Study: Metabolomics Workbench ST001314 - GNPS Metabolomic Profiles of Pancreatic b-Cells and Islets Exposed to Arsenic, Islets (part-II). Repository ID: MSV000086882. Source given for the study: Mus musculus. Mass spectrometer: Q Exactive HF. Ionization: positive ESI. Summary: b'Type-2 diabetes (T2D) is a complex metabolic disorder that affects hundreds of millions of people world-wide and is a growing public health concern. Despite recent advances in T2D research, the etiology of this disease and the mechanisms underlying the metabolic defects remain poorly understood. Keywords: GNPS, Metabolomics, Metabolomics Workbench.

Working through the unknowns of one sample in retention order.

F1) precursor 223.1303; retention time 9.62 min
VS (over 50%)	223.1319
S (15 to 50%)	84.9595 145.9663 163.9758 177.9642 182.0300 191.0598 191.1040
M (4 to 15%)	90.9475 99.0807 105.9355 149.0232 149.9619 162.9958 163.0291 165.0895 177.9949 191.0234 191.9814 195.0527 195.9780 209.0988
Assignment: Mass differences fit CH4O to 191.1040.

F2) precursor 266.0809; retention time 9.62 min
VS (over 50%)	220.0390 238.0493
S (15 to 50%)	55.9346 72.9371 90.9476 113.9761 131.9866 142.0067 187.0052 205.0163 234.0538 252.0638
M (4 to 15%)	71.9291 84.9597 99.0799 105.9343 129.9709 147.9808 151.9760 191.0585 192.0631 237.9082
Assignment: Reads as iron adduct ion (FeC9H22O5+). (p = 0.91)

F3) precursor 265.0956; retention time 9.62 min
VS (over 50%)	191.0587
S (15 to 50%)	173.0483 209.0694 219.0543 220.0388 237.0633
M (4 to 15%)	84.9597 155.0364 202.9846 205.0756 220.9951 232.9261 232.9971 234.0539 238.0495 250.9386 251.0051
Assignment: Mass differences fit C2H4 to 237.0633, C2H7N to 220.0388, C2H6O to 219.0543.

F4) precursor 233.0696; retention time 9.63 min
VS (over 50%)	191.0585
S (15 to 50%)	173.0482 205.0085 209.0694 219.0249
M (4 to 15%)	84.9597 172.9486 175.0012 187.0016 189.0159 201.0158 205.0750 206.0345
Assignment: Mass differences fit C2H2O to 191.0585, C2H4O2 to 173.0482.

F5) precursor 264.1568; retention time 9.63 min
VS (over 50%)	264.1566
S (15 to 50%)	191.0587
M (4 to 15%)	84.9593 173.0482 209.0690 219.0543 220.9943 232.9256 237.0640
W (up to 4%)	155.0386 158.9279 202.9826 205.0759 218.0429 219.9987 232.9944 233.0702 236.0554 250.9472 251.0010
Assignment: Ion formula probably C13H23NNaO3+. This ion alone may not settle the call.

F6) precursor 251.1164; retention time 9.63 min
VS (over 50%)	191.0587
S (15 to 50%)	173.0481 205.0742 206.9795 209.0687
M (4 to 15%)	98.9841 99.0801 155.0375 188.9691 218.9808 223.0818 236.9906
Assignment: Mass differences fit C3H6 to 209.0687, C2H6O to 205.0742.

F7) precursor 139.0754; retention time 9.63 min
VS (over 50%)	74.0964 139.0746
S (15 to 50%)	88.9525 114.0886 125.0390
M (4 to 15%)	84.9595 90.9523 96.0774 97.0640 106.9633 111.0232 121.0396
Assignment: Ion formula probably C8H11O2+. The call may need more than this one scan. Some main peaks are unassigned, so the spectrum may be mixed.

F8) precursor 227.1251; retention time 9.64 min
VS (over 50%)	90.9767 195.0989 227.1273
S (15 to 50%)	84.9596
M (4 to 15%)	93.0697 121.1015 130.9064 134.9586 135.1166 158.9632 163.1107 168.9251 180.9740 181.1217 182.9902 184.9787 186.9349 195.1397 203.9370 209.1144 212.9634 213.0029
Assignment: Mass differences fit H2O to 209.1144, CH4O to 195.0989.

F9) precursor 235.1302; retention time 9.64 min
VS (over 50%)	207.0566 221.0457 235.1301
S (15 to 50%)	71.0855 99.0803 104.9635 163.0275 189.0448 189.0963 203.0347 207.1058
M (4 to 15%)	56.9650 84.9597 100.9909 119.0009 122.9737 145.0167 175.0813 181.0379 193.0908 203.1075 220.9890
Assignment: Ion formula probably C12H20NaO3+. This ion alone may not settle the call. Some main peaks are unassigned, so the spectrum may be mixed.

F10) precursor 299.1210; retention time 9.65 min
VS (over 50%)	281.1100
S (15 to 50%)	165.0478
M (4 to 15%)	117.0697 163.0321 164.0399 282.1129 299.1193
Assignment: Tentatively Cc1ccc2nc(SCC(C)(O)c3ccccc3)[nH]c2c1 (C17H18N2OS, [M+H]+). Class: Benzimidazoles. (p = 0.62).
Ranked candidates for C17H18N2OS [M+H]+: 62% Cc1ccc2nc(SCC(C)(O)c3ccccc3)[nH]c2c1 | 38% none of these
Peak formulas, by exact mass: 117.0697 = C9H9+ | 163.0321 = C8H7N2S+ | 165.0478 = C8H9N2S+ | 281.1100 = C17H17N2S+ (H2O lost) | 299.1193 = C17H19N2OS+ (precursor)

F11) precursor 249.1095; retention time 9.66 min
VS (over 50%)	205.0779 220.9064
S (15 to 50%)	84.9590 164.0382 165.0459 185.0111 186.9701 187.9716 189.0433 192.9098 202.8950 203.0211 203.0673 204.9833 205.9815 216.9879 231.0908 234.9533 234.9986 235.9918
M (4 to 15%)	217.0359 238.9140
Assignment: Mass differences fit C2H6O to 203.0673.

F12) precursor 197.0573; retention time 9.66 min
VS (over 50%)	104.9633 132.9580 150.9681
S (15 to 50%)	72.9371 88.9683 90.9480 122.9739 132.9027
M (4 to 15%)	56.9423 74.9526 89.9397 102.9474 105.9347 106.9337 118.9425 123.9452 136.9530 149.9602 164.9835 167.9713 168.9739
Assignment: Likely inorganic or metal-containing ion. (p = 0.80)

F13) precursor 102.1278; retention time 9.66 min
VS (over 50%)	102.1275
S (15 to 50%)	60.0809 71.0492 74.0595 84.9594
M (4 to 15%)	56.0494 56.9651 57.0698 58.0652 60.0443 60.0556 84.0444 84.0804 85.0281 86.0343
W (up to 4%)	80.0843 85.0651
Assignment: Composition C6H16N+; not identified further.

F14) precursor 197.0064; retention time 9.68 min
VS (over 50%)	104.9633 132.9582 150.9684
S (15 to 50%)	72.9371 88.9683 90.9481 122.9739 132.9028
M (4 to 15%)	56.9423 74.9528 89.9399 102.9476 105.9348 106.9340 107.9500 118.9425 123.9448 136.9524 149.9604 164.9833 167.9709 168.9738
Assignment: Likely inorganic or metal-containing ion. (p = 0.80)

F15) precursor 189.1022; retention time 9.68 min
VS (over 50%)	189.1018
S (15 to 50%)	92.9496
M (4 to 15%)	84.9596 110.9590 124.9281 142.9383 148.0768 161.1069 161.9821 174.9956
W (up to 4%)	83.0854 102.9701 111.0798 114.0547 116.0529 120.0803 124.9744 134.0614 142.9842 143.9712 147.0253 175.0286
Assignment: Ion formula probably C11H13N2O+. The call may need more than this one scan.
